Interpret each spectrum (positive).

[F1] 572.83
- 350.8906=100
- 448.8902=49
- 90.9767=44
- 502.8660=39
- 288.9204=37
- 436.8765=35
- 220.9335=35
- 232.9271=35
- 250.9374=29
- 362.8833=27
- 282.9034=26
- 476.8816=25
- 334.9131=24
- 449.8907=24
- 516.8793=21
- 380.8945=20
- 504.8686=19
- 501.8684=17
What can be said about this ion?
Likely inorganic or metal-containing ion. It comes off at 149 s.

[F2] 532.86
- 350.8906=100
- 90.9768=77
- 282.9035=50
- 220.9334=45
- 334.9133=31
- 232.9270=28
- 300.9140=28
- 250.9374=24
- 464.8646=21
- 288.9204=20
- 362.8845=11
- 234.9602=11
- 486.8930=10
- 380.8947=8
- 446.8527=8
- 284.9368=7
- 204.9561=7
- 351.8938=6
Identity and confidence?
Likely inorganic or metal-containing ion. It comes off at 149 s.

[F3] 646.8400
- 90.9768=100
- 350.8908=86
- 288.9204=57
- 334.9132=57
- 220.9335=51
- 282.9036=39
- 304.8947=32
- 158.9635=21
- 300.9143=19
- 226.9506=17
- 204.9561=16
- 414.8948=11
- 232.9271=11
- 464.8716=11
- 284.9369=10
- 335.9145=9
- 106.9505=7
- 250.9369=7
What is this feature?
Likely inorganic or metal-containing ion. It comes off at 150 s.

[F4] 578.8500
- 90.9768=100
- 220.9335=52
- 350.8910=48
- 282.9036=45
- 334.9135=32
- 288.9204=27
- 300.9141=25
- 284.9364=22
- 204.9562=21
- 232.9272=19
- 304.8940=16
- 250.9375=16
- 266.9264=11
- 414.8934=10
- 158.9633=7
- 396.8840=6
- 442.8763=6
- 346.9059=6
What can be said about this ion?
Likely inorganic or metal-containing ion. It comes off at 150 s.

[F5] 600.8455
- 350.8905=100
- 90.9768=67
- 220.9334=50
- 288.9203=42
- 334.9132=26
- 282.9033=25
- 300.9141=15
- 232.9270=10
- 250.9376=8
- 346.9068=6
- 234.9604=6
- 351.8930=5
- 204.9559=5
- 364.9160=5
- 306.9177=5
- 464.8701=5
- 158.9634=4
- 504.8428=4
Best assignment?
Likely inorganic or metal-containing ion. It comes off at 149 s.

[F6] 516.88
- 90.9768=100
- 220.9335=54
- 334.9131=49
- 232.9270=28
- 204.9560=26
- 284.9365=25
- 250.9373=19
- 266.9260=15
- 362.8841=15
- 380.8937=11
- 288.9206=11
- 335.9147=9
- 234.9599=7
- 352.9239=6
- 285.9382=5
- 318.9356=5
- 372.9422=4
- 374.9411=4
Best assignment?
Likely inorganic or metal-containing ion. It comes off at 149 s.

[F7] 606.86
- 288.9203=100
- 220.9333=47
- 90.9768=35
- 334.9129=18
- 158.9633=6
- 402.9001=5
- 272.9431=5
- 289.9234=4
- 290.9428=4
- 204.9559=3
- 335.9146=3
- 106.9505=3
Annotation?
Likely inorganic or metal-containing ion. It comes off at 150 s.

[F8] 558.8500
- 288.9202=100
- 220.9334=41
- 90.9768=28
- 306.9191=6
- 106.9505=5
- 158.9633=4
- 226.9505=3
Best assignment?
Likely inorganic or metal-containing ion. It comes off at 151 s.

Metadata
Organism or sample type: Nostoc punctiforme
Instrument: Q Exactive
Preparation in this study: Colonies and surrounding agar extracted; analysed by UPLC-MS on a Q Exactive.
This injection: strain: ATCC 29133 (PCC 73102); extract: agar surrounding colonies; genotype: pks2 knockout
Study: Nostoc punctiforme ATCC 29133
MassIVE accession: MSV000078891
